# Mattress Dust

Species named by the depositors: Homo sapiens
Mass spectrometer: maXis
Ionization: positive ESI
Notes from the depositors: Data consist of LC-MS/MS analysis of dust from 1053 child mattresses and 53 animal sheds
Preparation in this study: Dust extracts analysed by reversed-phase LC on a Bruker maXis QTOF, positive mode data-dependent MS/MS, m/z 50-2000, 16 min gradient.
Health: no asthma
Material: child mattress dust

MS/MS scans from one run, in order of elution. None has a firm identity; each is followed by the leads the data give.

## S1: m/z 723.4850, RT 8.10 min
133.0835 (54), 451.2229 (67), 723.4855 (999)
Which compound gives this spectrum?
The ion is C35H72NaO13+. Another ion of the same compound would help confirm this.

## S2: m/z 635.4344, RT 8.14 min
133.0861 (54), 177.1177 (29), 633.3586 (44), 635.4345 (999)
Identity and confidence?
Best ion formula, uncertain: C33H63O11+. Another ion of the same compound would help confirm this.

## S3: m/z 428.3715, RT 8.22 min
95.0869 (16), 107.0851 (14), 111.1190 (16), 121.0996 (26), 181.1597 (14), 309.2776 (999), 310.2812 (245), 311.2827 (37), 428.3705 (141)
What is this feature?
Tentatively CCCCCCCCC=CCCCCCCCC(=O)OCC[N+](C)(CCO)CCO or a related isomer (C25H50NO4, [M]+). Confidence 0.59.
Candidates for C25H50NO4 [M]+, with the chance of each: 0.59 CCCCCCCCC=CCCCCCCCC(=O)OCC[N+](C)(CCO)CCO | 0.41 something else
Peaks: 309.2776 C20H37O2+ (C5H13NO2 lost) | 428.3705 C25H50NO4+ (precursor)

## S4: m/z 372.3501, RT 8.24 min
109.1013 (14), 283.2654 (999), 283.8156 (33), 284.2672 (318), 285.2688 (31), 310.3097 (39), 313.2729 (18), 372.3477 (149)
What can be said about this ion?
Tentatively 2-hexadecanoyloxyethyl-(2-hydroxyethyl)-dimethylazanium, CCCCCCCCCCCCCCCC(=O)OCC[N+](C)(C)CCO or a related isomer (C22H46NO3, [M]+). Confidence 0.63.
Candidates for C22H46NO3 [M]+, with the chance of each: 0.63 2-hexadecanoyloxyethyl-(2-hydroxyethyl)-dimethylazanium, CCCCCCCCCCCCCCCC(=O)OCC[N+](C)(C)CCO | 0.37 something else
Peaks: 283.2654 C18H35O2+ (C4H11NO lost) | 372.3477 C22H46NO3+ (precursor)

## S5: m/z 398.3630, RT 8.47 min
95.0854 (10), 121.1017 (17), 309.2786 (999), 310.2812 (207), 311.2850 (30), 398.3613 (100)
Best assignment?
Tentatively CCCCCCCCC=CCCCCCCCC(=O)OCC[N+](C)(C)CCO or a related isomer (C24H48NO3, [M]+). Confidence 0.58.
Candidates for C24H48NO3 [M]+, with the chance of each: 0.58 CCCCCCCCC=CCCCCCCCC(=O)OCC[N+](C)(C)CCO | 0.42 something else
Peaks: 309.2786 C20H37O2+ (C4H11NO lost) | 398.3613 C24H48NO3+ (precursor)

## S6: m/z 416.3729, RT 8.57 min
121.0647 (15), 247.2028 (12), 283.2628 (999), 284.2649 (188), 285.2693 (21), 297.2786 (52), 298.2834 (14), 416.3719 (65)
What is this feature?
Best ion formula, uncertain: C24H50NO4+. Confidence 0.71.
Peaks: 283.2628 C18H35O2+ (C6H15NO2 lost) | 297.2786 C19H37O2+ (C5H13NO2 lost) | 416.3719 C24H50NO4+ (precursor)

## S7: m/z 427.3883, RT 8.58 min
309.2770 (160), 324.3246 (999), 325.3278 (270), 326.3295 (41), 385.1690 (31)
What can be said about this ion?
Tentatively carboxymethyl-dimethyl-[3-(octadecanoylamino)propyl]azanium, CCCCCCCCCCCCCCCCCC(=O)NCCC[N+](C)(C)CC(=O)[O-] or a related isomer (C25H50N2O3, [M+H]+). Confidence 0.68.
Candidates for C25H50N2O3 [M+H]+, with the chance of each: 0.68 carboxymethyl-dimethyl-[3-(octadecanoylamino)propyl]azanium, CCCCCCCCCCCCCCCCCC(=O)NCCC[N+](C)(C)CC(=O)[O-] | 0.06 CC(C)CCCCCCCCCCCCCCC(=O)NCCC[N+](C)(C)CC(=O)[O-] | 0.26 something else
Peaks: 309.2770 C20H37O2+ (C5H14N2O lost) | 324.3246 C21H42NO+ (C4H9NO2 lost)

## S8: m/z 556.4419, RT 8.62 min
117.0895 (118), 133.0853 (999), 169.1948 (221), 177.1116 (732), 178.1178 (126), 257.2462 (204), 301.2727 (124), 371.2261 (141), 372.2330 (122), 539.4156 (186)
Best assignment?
Tentatively Octaethylene glycol monododecyl ether, CCCCCCCCCCCCOCCOCCOCCOCCOCCOCCOCCOCCO or a related isomer (C28H58O9, [M+NH4]+). Likely class: Organooxygen compounds. Confidence 0.59.
Candidates for C28H58O9 [M+NH4]+, with the chance of each: 0.59 Octaethylene glycol monododecyl ether, CCCCCCCCCCCCOCCOCCOCCOCCOCCOCCOCCOCCO | 0.41 something else
Peaks: 117.0895 C6H13O2+ | 133.0853 C6H13O3+ | 169.1948 C12H25+ | 177.1116 C8H17O4+ | 257.2462 C16H33O2+ | 301.2727 C18H37O3+ | 371.2261 C16H35O9+ (C12H27N lost) | 539.4156 C28H59O9+ (NH3 lost)

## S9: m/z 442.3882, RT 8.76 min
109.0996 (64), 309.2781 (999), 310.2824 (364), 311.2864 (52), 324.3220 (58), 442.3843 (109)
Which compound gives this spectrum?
Best ion formula, uncertain: C26H52NO4+. A better scan would help confirm this. Confidence 0.87.
Peaks: 109.0996 C8H13+ | 309.2781 C20H37O2+ (C6H15NO2 lost) | 442.3843 C26H52NO4+ (precursor)

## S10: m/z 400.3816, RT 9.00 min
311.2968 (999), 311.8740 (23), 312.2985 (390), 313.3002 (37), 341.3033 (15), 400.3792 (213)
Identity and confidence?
Tentatively 2-hydroxyethyl-dimethyl-(2-octadecanoyloxyethyl)azanium, CCCCCCCCCCCCCCCCCC(=O)OCC[N+](C)(C)CCO or a related isomer (C24H50NO3, [M]+). Confidence 0.59.
Candidates for C24H50NO3 [M]+, with the chance of each: 0.59 2-hydroxyethyl-dimethyl-(2-octadecanoyloxyethyl)azanium, CCCCCCCCCCCCCCCCCC(=O)OCC[N+](C)(C)CCO | 0.41 something else
Peaks: 311.2968 C20H39O2+ (C4H11NO lost) | 400.3792 C24H50NO3+ (precursor)

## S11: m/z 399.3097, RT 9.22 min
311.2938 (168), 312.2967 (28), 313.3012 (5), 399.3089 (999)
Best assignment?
Tentatively 2-[2-[2-(2-tridecan-7-yloxyethoxy)ethoxy]ethoxy]ethanol, CCCCCCC(CCCCCC)OCCOCCOCCOCCO or a related isomer (C21H44O5, [M+Na]+). Another ion of the same compound would help confirm this. Confidence 0.52.
Peaks: 311.2938 C20H39O2+ (CH5NaO3 lost) | 399.3089 C21H44NaO5+ (precursor)

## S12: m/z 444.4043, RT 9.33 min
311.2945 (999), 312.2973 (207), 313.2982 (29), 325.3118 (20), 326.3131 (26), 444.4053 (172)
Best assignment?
Best ion formula, uncertain: C26H54NO4+. Confidence 0.68.
Candidates for C26H54NO4 [M]+, with the chance of each: 0.11 CCCCCCCCCCCCCCCCCC(=O)OCC[N+](C)(C)CCOCCO (in silico) | 0.89 something else
Peaks: 311.2945 C20H39O2+ (C6H15NO2 lost) | 444.4053 C26H54NO4+ (precursor)

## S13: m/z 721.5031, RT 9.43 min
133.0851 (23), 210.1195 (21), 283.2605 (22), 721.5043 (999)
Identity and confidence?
Ion C36H74NaO12+, likely [M+Na]+ of C36H74O12; structure open. Another ion of the same compound would help confirm this. Confidence 0.85.
Peaks: 133.0851 C6H13O3+ | 283.2605 C18H35O2+ | 721.5043 C36H74NaO12+ (precursor)

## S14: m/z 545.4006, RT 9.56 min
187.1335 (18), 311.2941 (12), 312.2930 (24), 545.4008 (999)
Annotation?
Best ion formula, uncertain: C28H58NaO8+. A better scan would help confirm this. Confidence 0.79.
Peaks: 187.1335 C10H19O3+ | 311.2941 C20H39O2+ | 545.4008 C28H58NaO8+ (precursor)

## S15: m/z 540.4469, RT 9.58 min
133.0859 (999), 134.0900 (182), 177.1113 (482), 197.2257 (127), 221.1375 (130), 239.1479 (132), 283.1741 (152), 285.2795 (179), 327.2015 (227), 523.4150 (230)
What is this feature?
Ion C28H62NO8+, likely [M+NH4]+ of C28H58O8; structure open. Likely class: Organooxygen compounds. A better scan would help confirm this. Confidence 0.85.
Candidates for C28H58O8 [M+NH4]+, with the chance of each: 0.36 CCCCCCCCCCCCCCOCCOCCOCCOCCOCCOCCOCCO | 0.64 something else
Peaks: 197.2257 C14H29+ | 239.1479 C10H23O6+ | 283.1741 C12H27O7+ | 285.2795 C18H37O2+ | 327.2015 C14H31O8+ | 523.4150 C28H59O8+ (NH3 lost)

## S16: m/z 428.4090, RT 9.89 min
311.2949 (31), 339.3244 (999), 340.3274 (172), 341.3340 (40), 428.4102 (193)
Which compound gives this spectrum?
Ion C26H54NO3+, likely [M]+ of C26H54NO3; structure open. Confidence 0.81.
Candidates for C26H54NO3 [M]+, with the chance of each: 0.17 CCCCCCCCCCCCCCCCCCCC(=O)OCC[N+](C)(C)CCO (in silico) | 0.83 something else
Peaks: 339.3244 C22H43O2+ (C4H11NO lost) | 428.4102 C26H54NO3+ (precursor)

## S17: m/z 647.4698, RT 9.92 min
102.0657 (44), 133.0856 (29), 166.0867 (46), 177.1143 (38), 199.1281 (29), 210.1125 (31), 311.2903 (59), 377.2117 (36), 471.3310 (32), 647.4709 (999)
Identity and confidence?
Best ion formula, uncertain: C33H68NaO10+. A better scan would help confirm this.

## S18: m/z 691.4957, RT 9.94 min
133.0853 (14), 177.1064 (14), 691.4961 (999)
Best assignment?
Best ion formula, uncertain: C35H72NaO11+. Another ion of the same compound would help confirm this.

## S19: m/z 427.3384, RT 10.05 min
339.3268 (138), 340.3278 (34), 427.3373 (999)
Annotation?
Tentatively 2-[2-[2-(2-pentadecoxyethoxy)ethoxy]ethoxy]ethanol, CCCCCCCCCCCCCCCOCCOCCOCCOCCO or a related isomer (C23H48O5, [M+Na]+). Another ion of the same compound would help confirm this. Confidence 0.64.
Peaks: 339.3268 C22H43O2+ (CH5NaO3 lost) | 427.3373 C23H48NaO5+ (precursor)

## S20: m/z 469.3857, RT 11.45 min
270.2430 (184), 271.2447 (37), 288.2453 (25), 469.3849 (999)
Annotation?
The ion is C26H54NaO5+. Another ion of the same compound would help confirm this.

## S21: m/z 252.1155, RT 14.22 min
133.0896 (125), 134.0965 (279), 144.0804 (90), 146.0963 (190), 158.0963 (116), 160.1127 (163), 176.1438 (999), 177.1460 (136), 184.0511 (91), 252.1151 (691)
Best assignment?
Formula candidates: C14H19ClNO+, score 0.31. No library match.

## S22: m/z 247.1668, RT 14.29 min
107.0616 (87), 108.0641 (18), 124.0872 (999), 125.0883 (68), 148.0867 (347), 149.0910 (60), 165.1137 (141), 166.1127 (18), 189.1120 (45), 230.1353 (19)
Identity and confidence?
Best ion formula, uncertain: C12H19N6+. Confidence 0.74.
Peaks: 107.0616 C6H7N2+ (C6H12N4 lost) | 124.0872 C6H10N3+ (C6H9N3 lost) | 148.0867 C8H10N3+ (C4H9N3 lost) | 165.1137 C8H13N4+ (C4H6N2 lost) | 189.1120 C10H13N4+ (C2H6N2 lost)
